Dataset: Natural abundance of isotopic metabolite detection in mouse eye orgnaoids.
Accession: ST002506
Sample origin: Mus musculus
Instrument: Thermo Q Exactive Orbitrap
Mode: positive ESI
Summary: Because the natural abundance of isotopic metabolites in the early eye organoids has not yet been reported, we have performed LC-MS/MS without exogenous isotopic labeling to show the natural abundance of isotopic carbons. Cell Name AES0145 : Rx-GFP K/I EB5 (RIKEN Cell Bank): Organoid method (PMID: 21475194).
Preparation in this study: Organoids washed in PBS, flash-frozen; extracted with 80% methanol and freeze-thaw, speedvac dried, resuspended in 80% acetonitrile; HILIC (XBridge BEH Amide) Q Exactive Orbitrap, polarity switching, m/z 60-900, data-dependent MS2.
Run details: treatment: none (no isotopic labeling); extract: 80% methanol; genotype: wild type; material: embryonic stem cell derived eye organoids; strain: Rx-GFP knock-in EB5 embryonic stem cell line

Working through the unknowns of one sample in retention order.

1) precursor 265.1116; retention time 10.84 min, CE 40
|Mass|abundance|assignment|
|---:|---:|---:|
|81.0447|81|C4H5N2+|
|122.0712|1000|C6H8N3+|
|144.0476|260|C6H10NOS+|
Interpretation: Ion formula C12H17N4OS+; adduct and structure open. Class: Diazines. Estimated probability 1.00.

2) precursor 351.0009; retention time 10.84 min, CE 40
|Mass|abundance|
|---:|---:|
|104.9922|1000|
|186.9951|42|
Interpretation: Likely salt cluster ion: C8H12O8Na5+. Estimated probability 0.93.

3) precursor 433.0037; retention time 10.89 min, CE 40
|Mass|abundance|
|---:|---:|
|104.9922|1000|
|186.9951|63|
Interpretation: Likely salt cluster ion: C10H15O10Na6+. Estimated probability 0.87.

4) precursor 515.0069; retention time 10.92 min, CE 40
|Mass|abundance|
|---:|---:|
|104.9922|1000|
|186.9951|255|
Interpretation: Likely salt cluster ion: C12H18O12Na7+. Estimated probability 0.88.

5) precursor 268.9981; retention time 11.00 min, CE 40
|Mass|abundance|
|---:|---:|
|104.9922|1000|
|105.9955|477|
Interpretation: Likely salt cluster ion: C6H9O6Na4+. Estimated probability 0.97.

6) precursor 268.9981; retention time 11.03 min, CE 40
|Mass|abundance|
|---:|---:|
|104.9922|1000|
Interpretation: Likely salt cluster ion: C6H9O6Na4+. This scan alone may not settle the call. Estimated probability 0.95.

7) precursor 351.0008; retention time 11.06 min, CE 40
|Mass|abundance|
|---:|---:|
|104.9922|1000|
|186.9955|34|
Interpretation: Likely salt cluster ion: C8H12O8Na5+. Estimated probability 0.93.

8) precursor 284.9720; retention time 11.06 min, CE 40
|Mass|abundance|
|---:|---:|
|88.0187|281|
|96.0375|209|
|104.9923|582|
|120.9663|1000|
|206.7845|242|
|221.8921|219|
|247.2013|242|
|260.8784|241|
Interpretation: Likely salt cluster ion: C4H9O8PNa3+. This scan alone may not settle the call. Estimated probability 0.94.

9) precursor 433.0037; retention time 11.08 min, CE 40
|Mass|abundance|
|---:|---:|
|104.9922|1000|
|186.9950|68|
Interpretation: Likely salt cluster ion: C10H15O10Na6+. Estimated probability 0.87.

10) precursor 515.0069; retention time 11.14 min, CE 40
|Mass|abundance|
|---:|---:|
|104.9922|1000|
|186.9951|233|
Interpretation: Likely salt cluster ion: C12H18O12Na7+. Estimated probability 0.88.

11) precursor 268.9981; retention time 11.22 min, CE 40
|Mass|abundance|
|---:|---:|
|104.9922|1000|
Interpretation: Likely salt cluster ion: C6H9O6Na4+. This scan alone may not settle the call. Estimated probability 0.95.

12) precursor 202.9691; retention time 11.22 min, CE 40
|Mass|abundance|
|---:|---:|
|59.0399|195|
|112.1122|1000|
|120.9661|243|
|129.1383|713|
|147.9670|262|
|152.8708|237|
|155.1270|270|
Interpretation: Unassigned.

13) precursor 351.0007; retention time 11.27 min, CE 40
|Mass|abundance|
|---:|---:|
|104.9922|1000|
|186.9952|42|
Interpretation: Likely salt cluster ion: C8H12O8Na5+. Estimated probability 0.93.

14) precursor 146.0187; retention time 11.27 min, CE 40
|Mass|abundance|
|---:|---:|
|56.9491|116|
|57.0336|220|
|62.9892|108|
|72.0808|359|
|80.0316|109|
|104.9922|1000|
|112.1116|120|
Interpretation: Not annotated.

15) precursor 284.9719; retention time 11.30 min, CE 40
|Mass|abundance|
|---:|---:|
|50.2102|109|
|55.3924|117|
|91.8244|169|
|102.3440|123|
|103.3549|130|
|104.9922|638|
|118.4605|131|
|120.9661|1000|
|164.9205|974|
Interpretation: Reads as inorganic or metal-containing ion. This scan alone may not settle the call. Estimated probability 0.78.
